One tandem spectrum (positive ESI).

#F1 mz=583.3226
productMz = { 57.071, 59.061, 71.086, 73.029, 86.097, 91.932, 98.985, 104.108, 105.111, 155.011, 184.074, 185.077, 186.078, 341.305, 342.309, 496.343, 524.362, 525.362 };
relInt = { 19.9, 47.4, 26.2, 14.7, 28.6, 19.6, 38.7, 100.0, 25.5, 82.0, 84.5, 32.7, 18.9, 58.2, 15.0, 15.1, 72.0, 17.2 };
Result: By mass alone: 104.108 C5H14NO+, 86.097 C5H12N+, 73.029 C3H5O2+, 71.086 C5H11+, 59.061 C2H7N2+, 57.071 C4H9+. It comes off at 4.0 min.

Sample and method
Organism or sample type: Homo sapiens
Acquired on: Q-Exactive
Study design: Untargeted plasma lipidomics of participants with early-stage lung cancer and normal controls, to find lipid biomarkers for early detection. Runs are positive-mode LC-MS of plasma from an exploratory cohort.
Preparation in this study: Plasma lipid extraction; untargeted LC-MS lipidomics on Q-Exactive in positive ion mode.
Method: positive mode LC-MS, Q-Exactive
Clinical group: normal control
Material: plasma
Title: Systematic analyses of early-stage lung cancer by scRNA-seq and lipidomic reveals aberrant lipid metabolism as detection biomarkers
